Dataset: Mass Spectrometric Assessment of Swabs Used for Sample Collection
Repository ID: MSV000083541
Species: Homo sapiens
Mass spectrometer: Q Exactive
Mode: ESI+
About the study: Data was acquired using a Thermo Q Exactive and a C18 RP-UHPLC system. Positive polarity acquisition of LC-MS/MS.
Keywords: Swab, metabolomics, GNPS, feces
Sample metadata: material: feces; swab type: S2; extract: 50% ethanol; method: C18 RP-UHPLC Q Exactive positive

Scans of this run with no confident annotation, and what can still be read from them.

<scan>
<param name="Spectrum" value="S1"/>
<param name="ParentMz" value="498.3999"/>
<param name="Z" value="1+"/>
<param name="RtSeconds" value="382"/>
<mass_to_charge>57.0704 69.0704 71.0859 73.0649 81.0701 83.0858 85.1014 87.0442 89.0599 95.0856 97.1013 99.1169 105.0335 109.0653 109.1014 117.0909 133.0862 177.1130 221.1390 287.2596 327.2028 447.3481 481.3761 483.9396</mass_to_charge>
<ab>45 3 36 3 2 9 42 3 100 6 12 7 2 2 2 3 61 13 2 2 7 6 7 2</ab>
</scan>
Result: [M+NH4]+ of C25H52O8; a weak lead is CCCCCCCCCCCOCCOCCOCCOCCOCCOCCOCCO or something close to it. Estimated probability 0.52.
Possible structures for C25H52O8 [M+NH4]+ (probability): CCCCCCCCCCOCC(C)OCCOCCOCCOCCOCCOCCO: 0.30 | CCCCCCCCCCCOCCOCCOCCOCCOCCOCCOCCO: 0.12 | something else: 0.58
Fragment ions: m/z 57.0704 C4H9+ | m/z 71.0859 C5H11+ | m/z 83.0858 C6H11+ | m/z 85.1014 C6H13+ | m/z 89.0599 C4H9O2+ | m/z 95.0856 C7H11+ | m/z 97.1013 C7H13+ | m/z 99.1169 C7H15+ | m/z 133.0862 C6H13O3+ | m/z 177.1130 C8H17O4+ | m/z 327.2028 C14H31O8+ | m/z 481.3761 C25H53O8+ (NH3 lost)

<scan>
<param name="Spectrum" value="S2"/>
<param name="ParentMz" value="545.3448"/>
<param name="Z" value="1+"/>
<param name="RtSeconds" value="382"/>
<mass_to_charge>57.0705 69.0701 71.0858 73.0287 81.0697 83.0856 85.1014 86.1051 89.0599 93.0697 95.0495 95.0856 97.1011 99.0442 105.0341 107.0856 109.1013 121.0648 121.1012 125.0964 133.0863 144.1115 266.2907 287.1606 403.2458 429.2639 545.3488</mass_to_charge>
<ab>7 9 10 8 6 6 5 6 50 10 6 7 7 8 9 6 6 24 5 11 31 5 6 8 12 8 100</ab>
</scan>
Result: Tentative composition C30H50NaO7+. Estimated probability 0.51.
Fragment ions: m/z 57.0705 C4H9+ | m/z 69.0701 C5H9+ | m/z 71.0858 C5H11+ | m/z 73.0287 C3H5O2+ | m/z 81.0697 C6H9+ | m/z 83.0856 C6H11+ | m/z 85.1014 C6H13+ | m/z 93.0697 C7H9+ | m/z 95.0495 C6H7O+ | m/z 95.0856 C7H11+ | m/z 97.1011 C7H13+ | m/z 99.0442 C5H7O2+ | m/z 105.0341 C7H5O+ | m/z 107.0856 C8H11+ | m/z 109.1013 C8H13+ | m/z 121.0648 C8H9O+ | m/z 121.1012 C9H13+ | m/z 125.0964 C8H13O+ | m/z 403.2458 C22H36NaO5+ | m/z 545.3488 C30H50NaO7+ precursor

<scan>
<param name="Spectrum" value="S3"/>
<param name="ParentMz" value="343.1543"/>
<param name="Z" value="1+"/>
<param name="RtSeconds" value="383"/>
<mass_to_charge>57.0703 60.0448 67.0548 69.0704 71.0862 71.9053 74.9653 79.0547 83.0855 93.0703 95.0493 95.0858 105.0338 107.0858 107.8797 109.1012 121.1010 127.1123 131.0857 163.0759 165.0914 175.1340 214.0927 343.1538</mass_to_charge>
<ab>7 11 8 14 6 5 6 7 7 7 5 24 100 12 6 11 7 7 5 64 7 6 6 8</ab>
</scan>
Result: C20H23O5+; most likely C20H22O5 as [M+H]+. No structure assigned. Estimated probability 0.80.
Possible structures for C20H22O5 [M+H]+ (probability): Di(propylene glycol) dibenzoate, CC(COCC(C)OC(=O)c1ccccc1)OC(=O)c1ccccc1: 0.19 | something else: 0.81
Fragment ions: m/z 57.0703 C4H9+ | m/z 67.0548 C5H7+ | m/z 69.0704 C5H9+ | m/z 71.0862 C5H11+ | m/z 79.0547 C6H7+ | m/z 83.0855 C6H11+ | m/z 93.0703 C7H9+ | m/z 95.0493 C6H7O+ | m/z 95.0858 C7H11+ | m/z 105.0338 C7H5O+ | m/z 107.0858 C8H11+ | m/z 109.1012 C8H13+ | m/z 121.1010 C9H13+ | m/z 127.1123 C8H15O+ | m/z 131.0857 C10H11+ | m/z 163.0759 C10H11O2+ | m/z 165.0914 C10H13O2+ | m/z 343.1538 C20H23O5+ precursor

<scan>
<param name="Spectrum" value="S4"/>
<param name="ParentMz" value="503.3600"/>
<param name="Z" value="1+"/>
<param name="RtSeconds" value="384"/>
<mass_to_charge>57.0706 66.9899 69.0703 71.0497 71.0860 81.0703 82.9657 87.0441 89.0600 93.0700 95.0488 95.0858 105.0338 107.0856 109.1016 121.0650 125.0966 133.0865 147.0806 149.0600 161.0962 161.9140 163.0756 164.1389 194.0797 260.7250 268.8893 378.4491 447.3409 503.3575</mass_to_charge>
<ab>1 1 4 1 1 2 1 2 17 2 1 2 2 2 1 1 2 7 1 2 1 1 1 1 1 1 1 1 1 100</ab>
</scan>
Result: Low-mass fragments fit 164.1389 C6H18N3O2+, 133.0865 C6H13O3+, 125.0966 C8H13O+, 121.0650 C8H9O+, 109.1016 C8H13+, 107.0856 C8H11+, 95.0858 C7H11+, 93.0700 C7H9+, 89.0600 C4H9O2+, 87.0441 C4H7O2+, 81.0703 C6H9+, 71.0860 C5H11+, 71.0497 C4H7O+, 69.0703 C5H9+, 57.0706 C4H9+. Commonly read as 133.0865 (polyethylene glycol unit), 89.0600 (polyethylene glycol unit), though other structures fit. Tentative formulas, best first: C27H51O8+ (85% of fragment height).

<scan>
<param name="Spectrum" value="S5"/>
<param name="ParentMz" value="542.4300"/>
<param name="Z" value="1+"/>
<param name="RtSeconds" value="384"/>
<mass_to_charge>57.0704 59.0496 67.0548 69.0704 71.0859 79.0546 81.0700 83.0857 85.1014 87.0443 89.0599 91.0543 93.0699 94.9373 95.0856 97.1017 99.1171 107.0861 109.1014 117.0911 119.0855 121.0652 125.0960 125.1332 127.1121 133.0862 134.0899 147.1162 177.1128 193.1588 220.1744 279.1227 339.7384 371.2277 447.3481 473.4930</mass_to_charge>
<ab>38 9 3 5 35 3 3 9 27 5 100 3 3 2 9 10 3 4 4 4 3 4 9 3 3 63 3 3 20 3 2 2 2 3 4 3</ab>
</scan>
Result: Low-mass fragments fit 133.0862 C6H13O3+, 125.0960 C8H13O+, 97.1017 C7H13+, 95.0856 C7H11+, 89.0599 C4H9O2+, 85.1014 C6H13+, 83.0857 C6H11+, 71.0859 C5H11+, 69.0704 C5H9+, 59.0496 C3H7O+, 57.0704 C4H9+. Commonly read as 133.0862 (polyethylene glycol unit), 89.0599 (polyethylene glycol unit), though other structures fit.

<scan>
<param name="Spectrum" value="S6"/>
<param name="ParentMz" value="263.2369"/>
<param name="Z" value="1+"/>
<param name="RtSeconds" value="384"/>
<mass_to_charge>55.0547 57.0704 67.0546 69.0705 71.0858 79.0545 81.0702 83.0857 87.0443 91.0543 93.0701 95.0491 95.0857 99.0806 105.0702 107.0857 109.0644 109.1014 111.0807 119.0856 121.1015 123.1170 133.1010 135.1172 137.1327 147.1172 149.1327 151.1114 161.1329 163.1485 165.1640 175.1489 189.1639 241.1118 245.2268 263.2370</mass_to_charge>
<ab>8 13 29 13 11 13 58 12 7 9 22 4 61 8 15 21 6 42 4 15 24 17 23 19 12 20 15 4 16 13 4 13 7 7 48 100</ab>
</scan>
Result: The ion is C18H31O+. Class: Fatty Acyls. Estimated probability 1.00.
Fragment ions: m/z 55.0547 C4H7+ | m/z 57.0704 C4H9+ | m/z 67.0546 C5H7+ | m/z 69.0705 C5H9+ | m/z 71.0858 C5H11+ | m/z 79.0545 C6H7+ | m/z 81.0702 C6H9+ | m/z 83.0857 C6H11+ | m/z 91.0543 C7H7+ | m/z 93.0701 C7H9+ | m/z 95.0491 C6H7O+ | m/z 95.0857 C7H11+ | m/z 99.0806 C6H11O+ | m/z 105.0702 C8H9+ | m/z 107.0857 C8H11+ | m/z 109.0644 C7H9O+ | m/z 109.1014 C8H13+ | m/z 111.0807 C7H11O+ | m/z 119.0856 C9H11+ | m/z 121.1015 C9H13+ | m/z 123.1170 C9H15+ | m/z 133.1010 C10H13+ | m/z 135.1172 C10H15+ | m/z 137.1327 C10H17+ | m/z 147.1172 C11H15+ | m/z 149.1327 C11H17+ | m/z 151.1114 C10H15O+ | m/z 161.1329 C12H17+ | m/z 163.1485 C12H19+ | m/z 165.1640 C12H21+ (C6H10O lost) | m/z 175.1489 C13H19+ (C5H12O lost) | m/z 189.1639 C14H21+ (C4H10O lost) | m/z 245.2268 C18H29+ (H2O lost) | m/z 263.2370 C18H31O+ precursor

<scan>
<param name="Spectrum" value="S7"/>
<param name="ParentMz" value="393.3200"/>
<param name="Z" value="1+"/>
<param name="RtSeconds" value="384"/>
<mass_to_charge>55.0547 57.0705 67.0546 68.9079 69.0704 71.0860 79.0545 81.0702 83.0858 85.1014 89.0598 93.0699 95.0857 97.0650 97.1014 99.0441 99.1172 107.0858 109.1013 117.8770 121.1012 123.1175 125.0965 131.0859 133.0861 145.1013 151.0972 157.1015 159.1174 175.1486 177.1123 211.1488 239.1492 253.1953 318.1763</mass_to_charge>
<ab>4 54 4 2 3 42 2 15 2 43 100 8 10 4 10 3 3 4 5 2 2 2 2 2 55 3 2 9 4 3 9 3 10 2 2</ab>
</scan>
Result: [M+H]+ of C21H44O6; a weak lead is 2-[2-[2-[2-(2-undecoxyethoxy)ethoxy]ethoxy]ethoxy]ethanol, CCCCCCCCCCCOCCOCCOCCOCCOCCO or something close to it. Estimated probability 0.69.
Possible structures for C21H44O6 [M+H]+ (probability): 2-[2-[2-[2-(2-undecoxyethoxy)ethoxy]ethoxy]ethoxy]ethanol, CCCCCCCCCCCOCCOCCOCCOCCOCCO: 0.69 | something else: 0.31
Fragment ions: m/z 57.0705 C4H9+ | m/z 71.0860 C5H11+ | m/z 81.0702 C6H9+ | m/z 85.1014 C6H13+ | m/z 93.0699 C7H9+ | m/z 95.0857 C7H11+ | m/z 97.1014 C7H13+ | m/z 109.1013 C8H13+ | m/z 157.1015 C12H13+ | m/z 239.1492 C10H23O6+

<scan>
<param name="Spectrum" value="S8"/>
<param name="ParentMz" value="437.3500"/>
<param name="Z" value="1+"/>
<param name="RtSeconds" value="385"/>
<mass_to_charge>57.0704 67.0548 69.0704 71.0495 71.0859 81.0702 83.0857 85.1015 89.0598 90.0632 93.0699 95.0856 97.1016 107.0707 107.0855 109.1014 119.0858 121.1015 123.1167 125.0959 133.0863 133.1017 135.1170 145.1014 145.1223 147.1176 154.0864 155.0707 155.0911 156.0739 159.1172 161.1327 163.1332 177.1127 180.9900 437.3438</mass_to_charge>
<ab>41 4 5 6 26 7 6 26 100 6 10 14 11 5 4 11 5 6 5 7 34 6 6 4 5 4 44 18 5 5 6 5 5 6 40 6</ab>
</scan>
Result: Low-mass fragments fit 163.1332 C8H19O3+, 159.1172 C12H15+, 155.0707 C8H11O3+, 154.0864 C8H12NO2+, 135.1170 C10H15+, 133.1017 C10H13+, 133.0863 C6H13O3+, 121.1015 C9H13+, 109.1014 C8H13+, 97.1016 C7H13+, 95.0856 C7H11+, 93.0699 C7H9+, 89.0598 C4H9O2+, 85.1015 C6H13+, 83.0857 C6H11+, 81.0702 C6H9+, 71.0859 C5H11+, 71.0495 C4H7O+, 69.0704 C5H9+, 57.0704 C4H9+. Commonly read as 133.0863 (polyethylene glycol unit), 89.0598 (polyethylene glycol unit), though other structures fit.

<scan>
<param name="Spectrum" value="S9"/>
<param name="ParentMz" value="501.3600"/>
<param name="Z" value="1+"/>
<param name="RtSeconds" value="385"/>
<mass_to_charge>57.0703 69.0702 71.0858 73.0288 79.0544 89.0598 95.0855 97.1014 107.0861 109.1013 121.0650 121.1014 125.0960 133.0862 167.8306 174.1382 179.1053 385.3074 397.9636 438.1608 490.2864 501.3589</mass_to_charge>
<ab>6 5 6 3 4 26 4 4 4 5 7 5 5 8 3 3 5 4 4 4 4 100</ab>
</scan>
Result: Low-mass fragments fit 133.0862 C6H13O3+, 125.0960 C8H13O+, 121.1014 C9H13+, 121.0650 C8H9O+, 109.1013 C8H13+, 107.0861 C8H11+, 97.1014 C7H13+, 95.0855 C7H11+, 89.0598 C4H9O2+, 79.0544 C6H7+, 73.0288 C3H5O2+, 71.0858 C5H11+, 69.0702 C5H9+, 57.0703 C4H9+. Commonly read as 133.0862 (polyethylene glycol unit), 89.0598 (polyethylene glycol unit), though other structures fit.

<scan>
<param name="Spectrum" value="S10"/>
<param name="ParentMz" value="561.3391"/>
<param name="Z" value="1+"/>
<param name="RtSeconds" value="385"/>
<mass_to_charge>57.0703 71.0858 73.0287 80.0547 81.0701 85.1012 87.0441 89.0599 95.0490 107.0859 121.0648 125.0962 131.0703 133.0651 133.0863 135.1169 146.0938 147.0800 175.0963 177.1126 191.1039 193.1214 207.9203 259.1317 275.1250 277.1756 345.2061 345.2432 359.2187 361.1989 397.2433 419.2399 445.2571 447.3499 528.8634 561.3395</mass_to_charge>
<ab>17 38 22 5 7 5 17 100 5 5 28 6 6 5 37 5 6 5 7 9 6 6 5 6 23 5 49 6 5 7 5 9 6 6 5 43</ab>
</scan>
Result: Low-mass fragments fit 135.1169 C10H15+, 133.0863 C6H13O3+, 131.0703 C6H11O3+, 125.0962 C8H13O+, 121.0648 C8H9O+, 89.0599 C4H9O2+, 87.0441 C4H7O2+, 85.1012 C6H13+, 81.0701 C6H9+, 73.0287 C3H5O2+, 71.0858 C5H11+, 57.0703 C4H9+. Commonly read as 133.0863 (polyethylene glycol unit), 89.0599 (polyethylene glycol unit), though other structures fit. Tentative formulas, best first: C30H50NaO8+ (94% of fragment height).

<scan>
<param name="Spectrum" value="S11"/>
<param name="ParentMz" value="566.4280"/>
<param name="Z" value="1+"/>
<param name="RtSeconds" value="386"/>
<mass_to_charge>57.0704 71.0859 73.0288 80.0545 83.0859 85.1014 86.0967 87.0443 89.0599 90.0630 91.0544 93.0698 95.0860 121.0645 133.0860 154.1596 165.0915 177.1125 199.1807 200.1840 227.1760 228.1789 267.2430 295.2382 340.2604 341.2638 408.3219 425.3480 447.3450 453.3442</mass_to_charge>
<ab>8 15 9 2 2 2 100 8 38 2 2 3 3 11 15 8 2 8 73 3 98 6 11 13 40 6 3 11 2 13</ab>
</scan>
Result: [M+H]+ of C30H55N5O5; a weak lead is Viscumamide, CCC(C)C1NC(=O)C(CC(C)C)NC(=O)C(C(C)CC)NC(=O)C(CC(C)C)NC(=O)C(CC(C)C)NC1=O or something close to it. Class: Carboxylic acids and derivatives. Estimated probability 0.50.
Possible structures for C30H55N5O5 [M+H]+ (probability): CC(C)CC1NC(=O)C(CC(C)C)NC(=O)C(CC(C)C)NC(=O)C(CC(C)C)NC(=O)C(CC(C)C)NC1=O: 0.08 | Viscumamide, CCC(C)C1NC(=O)C(CC(C)C)NC(=O)C(C(C)CC)NC(=O)C(CC(C)C)NC(=O)C(CC(C)C)NC1=O: 0.07 | something else: 0.85
Fragment ions: m/z 57.0704 C4H9+ | m/z 71.0859 C5H11+ | m/z 73.0288 C3H5O2+ | m/z 86.0967 C5H12N+ | m/z 87.0443 C4H7O2+ | m/z 121.0645 C8H9O+ | m/z 154.1596 C10H20N+ | m/z 199.1807 C11H23N2O+ | m/z 227.1760 C12H23N2O2+ | m/z 267.2430 C16H31N2O+ | m/z 295.2382 C17H31N2O2+ | m/z 340.2604 C18H34N3O3+ | m/z 425.3480 C23H45N4O3+ | m/z 453.3442 C24H45N4O4+

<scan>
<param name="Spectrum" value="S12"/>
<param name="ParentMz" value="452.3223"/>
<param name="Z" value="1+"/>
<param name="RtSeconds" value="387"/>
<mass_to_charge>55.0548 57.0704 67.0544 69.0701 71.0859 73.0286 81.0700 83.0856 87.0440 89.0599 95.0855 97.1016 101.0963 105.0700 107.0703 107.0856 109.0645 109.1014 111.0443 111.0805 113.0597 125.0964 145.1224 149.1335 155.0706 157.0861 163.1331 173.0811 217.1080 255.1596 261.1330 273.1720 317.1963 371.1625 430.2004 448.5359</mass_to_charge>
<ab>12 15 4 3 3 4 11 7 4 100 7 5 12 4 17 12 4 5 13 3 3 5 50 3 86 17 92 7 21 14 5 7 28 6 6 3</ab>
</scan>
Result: [M+NH4]+ of C22H42O8; best candidate, uncertain: Bis[2-(2-butoxyethoxy)ethyl] hexandioate, CCCCOCCOCCOC(=O)CCCCC(=O)OCCOCCOCCCC. Estimated probability 0.70.
Possible structures for C22H42O8 [M+NH4]+ (probability): Bis[2-(2-butoxyethoxy)ethyl] hexandioate, CCCCOCCOCCOC(=O)CCCCC(=O)OCCOCCOCCCC: 0.70 | bis[2-(2-butoxyethoxy)ethyl] 2-propylpropanedioate, CCCCOCCOCCOC(=O)C(CCC)C(=O)OCCOCCOCCCC: 0.03 | something else: 0.27
Fragment ions: m/z 55.0548 C4H7+ | m/z 57.0704 C4H9+ | m/z 67.0544 C5H7+ | m/z 81.0700 C6H9+ | m/z 83.0856 C6H11+ | m/z 89.0599 C4H9O2+ | m/z 95.0855 C7H11+ | m/z 97.1016 C7H13+ | m/z 101.0963 C6H13O+ | m/z 107.0703 C4H11O3+ | m/z 107.0856 C8H11+ | m/z 109.0645 C7H9O+ | m/z 109.1014 C8H13+ | m/z 111.0443 C6H7O2+ | m/z 125.0964 C8H13O+ | m/z 145.1224 C8H17O2+ | m/z 155.0706 C8H11O3+ | m/z 157.0861 C8H13O3+ | m/z 163.1331 C8H19O3+ | m/z 173.0811 C8H13O4+ | m/z 217.1080 C10H17O5+

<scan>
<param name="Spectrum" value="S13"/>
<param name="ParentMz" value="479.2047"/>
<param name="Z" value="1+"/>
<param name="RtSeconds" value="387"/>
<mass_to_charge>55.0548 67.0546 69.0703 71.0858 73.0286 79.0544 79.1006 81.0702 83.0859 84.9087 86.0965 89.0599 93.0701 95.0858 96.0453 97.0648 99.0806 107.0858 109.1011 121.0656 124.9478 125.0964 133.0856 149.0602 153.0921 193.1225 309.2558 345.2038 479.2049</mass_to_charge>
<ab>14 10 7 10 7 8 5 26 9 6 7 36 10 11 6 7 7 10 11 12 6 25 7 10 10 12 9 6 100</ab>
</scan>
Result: Low-mass fragments fit 125.0964 C8H13O+, 121.0656 C8H9O+, 109.1011 C8H13+, 107.0858 C8H11+, 99.0806 C6H11O+, 97.0648 C6H9O+, 95.0858 C7H11+, 93.0701 C7H9+, 89.0599 C4H9O2+, 86.0965 C5H12N+, 83.0859 C6H11+, 81.0702 C6H9+, 79.0544 C6H7+, 73.0286 C3H5O2+, 71.0858 C5H11+, 69.0703 C5H9+, 67.0546 C5H7+, 55.0548 C4H7+. Commonly read as 89.0599 (polyethylene glycol unit), 86.0965 (leucine or isoleucine immonium), though other structures fit.

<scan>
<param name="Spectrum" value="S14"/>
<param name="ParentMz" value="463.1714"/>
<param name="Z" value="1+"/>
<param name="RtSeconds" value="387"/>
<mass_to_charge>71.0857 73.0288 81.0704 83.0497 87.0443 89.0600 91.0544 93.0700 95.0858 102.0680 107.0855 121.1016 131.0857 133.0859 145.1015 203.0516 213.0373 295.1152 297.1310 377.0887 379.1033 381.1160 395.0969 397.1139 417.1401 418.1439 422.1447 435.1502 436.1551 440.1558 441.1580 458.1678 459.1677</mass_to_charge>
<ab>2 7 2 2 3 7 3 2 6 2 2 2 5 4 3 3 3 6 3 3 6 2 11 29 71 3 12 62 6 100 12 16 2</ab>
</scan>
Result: Low-mass fragments fit 131.0857 C10H11+, 95.0858 C7H11+, 89.0600 C4H9O2+, 73.0288 C3H5O2+.

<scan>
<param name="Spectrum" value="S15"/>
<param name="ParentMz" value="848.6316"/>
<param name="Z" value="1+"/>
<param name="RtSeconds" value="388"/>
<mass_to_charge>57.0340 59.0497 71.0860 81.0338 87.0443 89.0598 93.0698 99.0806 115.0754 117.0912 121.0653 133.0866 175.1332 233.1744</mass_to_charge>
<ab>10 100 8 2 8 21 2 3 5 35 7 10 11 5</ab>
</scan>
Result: [M+NH4]+ of C42H86O15, probably CC(O)COC(C)COC(C)COC(C)COC(C)COC(C)COC(C)COC(C)COC(C)COC(C)COC(C)COC(C)COC(C)COC(C)CO. Estimated probability 0.77.
Possible structures for C42H86O15 [M+NH4]+ (probability): CC(O)COC(C)COC(C)COC(C)COC(C)COC(C)COC(C)COC(C)COC(C)COC(C)COC(C)COC(C)COC(C)COC(C)CO: 0.77 | something else: 0.23
Fragment ions: m/z 57.0340 C3H5O+ | m/z 59.0497 C3H7O+ | m/z 71.0860 C5H11+ | m/z 87.0443 C4H7O2+ | m/z 89.0598 C4H9O2+ (piece *COC(C)CO) | m/z 115.0754 C6H11O2+ | m/z 117.0912 C6H13O2+ | m/z 121.0653 C8H9O+ | m/z 133.0866 C6H13O3+ | m/z 175.1332 C9H19O3+ | m/z 233.1744 C12H25O4+

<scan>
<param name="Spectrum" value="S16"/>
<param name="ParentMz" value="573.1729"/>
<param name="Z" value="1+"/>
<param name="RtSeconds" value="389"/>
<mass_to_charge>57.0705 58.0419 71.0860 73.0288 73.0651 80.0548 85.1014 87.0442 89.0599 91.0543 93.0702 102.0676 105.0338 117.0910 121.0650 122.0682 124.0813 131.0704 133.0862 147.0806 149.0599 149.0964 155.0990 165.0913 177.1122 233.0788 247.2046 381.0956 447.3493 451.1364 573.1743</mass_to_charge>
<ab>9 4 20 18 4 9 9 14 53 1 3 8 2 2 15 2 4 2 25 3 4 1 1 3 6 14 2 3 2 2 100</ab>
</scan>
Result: C30H30NaO10+; most likely C30H30O10 as [M+Na]+. No structure assigned. Another ion of the same compound would help confirm this. Estimated probability 0.84.
Fragment ions: m/z 57.0705 C4H9+ | m/z 71.0860 C5H11+ | m/z 73.0288 C3H5O2+ | m/z 73.0651 C4H9O+ | m/z 85.1014 C6H13+ | m/z 87.0442 C4H7O2+ | m/z 89.0599 C4H9O2+ | m/z 93.0702 C7H9+ | m/z 117.0910 C6H13O2+ | m/z 121.0650 C8H9O+ | m/z 131.0704 C6H11O3+ | m/z 133.0862 C6H13O3+ | m/z 147.0806 C10H11O+ | m/z 149.0599 C9H9O2+ | m/z 165.0913 C10H13O2+ | m/z 177.1122 C8H17O4+ | m/z 233.0788 C11H14NaO4+ | m/z 381.0956 C19H18NaO7+ | m/z 451.1364 C23H24NaO8+ | m/z 573.1743 C30H30NaO10+ precursor
